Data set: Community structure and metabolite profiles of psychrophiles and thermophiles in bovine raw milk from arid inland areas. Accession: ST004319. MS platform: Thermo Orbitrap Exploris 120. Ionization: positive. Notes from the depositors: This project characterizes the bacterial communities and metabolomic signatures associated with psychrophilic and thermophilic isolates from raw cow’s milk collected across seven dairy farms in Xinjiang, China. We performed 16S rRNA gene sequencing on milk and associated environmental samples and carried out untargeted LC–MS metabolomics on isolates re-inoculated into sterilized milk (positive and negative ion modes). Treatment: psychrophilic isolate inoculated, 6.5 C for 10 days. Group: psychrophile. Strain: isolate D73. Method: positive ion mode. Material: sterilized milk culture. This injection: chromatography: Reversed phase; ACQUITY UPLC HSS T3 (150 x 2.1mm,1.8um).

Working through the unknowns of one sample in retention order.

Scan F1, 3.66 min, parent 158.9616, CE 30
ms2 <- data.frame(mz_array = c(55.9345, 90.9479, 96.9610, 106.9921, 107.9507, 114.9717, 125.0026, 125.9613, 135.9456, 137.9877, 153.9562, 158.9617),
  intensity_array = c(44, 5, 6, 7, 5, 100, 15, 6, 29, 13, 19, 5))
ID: Reads as inorganic or metal-containing ion. Confidence 0.80.

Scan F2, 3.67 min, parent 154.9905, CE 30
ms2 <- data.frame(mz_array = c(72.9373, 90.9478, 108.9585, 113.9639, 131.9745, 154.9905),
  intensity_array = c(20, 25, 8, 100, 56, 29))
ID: Reads as inorganic or metal-containing ion. Confidence 0.80.

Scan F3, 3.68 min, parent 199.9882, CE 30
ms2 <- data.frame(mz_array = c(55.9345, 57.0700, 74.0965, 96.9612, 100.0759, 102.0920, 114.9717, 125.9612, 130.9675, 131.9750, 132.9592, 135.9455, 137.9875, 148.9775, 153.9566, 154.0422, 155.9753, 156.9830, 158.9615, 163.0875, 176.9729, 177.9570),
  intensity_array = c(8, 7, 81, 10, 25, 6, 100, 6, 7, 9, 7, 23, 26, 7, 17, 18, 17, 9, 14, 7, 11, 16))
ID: Reads as inorganic or metal-containing ion. Confidence 0.80.

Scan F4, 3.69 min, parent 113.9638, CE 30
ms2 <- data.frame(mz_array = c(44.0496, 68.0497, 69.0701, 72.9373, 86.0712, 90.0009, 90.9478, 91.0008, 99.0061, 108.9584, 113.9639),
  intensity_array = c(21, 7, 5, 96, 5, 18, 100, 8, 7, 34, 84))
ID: Probably not a sample metabolite as such: iron adduct ion, FeC2H4NO+. Confidence 0.97.

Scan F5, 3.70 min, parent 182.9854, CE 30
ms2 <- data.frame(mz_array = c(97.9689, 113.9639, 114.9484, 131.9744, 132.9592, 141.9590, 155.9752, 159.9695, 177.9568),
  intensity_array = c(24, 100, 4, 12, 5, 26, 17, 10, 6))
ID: Reads as inorganic or metal-containing ion. Confidence 0.80.

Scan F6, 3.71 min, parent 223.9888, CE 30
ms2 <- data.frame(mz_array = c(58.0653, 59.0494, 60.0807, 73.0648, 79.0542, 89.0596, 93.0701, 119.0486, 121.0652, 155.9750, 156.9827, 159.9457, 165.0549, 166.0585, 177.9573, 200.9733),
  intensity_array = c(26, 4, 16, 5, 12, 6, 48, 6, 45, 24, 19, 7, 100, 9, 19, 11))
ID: Unknown. The spectrum may be mixed.

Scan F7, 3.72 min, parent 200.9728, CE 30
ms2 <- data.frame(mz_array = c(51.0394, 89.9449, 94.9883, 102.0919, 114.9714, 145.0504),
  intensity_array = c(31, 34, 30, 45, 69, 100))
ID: Reads as inorganic or metal-containing ion. A better scan would help confirm this. Confidence 0.78.

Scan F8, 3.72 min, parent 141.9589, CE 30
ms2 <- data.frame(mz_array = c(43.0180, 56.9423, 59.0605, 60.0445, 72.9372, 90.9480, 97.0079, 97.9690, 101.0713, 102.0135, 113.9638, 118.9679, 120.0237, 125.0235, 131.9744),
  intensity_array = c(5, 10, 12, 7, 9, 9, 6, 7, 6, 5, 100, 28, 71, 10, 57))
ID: Reads as inorganic or metal-containing ion. Confidence 0.80.

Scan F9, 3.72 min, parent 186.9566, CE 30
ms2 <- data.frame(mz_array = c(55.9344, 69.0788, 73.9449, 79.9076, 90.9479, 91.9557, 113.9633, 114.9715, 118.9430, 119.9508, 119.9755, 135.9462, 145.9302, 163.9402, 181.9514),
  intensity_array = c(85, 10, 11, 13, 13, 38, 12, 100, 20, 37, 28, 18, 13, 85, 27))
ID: Reads as inorganic or metal-containing ion. Confidence 0.80.

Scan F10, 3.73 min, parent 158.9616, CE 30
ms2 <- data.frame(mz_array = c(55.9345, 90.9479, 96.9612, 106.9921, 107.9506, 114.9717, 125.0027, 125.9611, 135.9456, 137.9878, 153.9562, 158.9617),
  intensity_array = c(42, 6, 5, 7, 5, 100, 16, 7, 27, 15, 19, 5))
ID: Reads as inorganic or metal-containing ion. Confidence 0.80.

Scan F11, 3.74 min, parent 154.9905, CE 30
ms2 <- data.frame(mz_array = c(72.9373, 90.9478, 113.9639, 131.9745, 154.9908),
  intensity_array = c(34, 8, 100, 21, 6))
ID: Reads as inorganic or metal-containing ion. Confidence 0.80.

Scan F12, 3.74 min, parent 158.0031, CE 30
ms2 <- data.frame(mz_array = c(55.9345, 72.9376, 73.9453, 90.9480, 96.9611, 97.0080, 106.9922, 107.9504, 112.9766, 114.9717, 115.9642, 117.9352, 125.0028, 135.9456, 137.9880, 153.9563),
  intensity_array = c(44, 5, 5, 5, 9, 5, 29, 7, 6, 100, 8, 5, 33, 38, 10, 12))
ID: Reads as inorganic or metal-containing ion. Confidence 0.80.

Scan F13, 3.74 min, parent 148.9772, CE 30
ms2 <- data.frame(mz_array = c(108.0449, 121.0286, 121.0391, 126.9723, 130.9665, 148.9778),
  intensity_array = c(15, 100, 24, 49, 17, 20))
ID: Probably not a sample metabolite as such: iron adduct ion, FeC3H6N2Na+. Confidence 0.95. The spectrum may be mixed.

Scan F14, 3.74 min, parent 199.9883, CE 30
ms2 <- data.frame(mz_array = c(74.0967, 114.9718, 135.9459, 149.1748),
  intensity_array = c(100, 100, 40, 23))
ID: Probably not a sample metabolite as such: iron adduct ion, FeC5H8N2O3+. A better scan would help confirm this. Confidence 0.93.

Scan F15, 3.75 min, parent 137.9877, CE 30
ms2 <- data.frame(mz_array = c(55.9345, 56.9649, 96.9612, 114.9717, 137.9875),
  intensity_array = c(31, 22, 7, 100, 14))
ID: Reads as inorganic or metal-containing ion. Confidence 0.80.
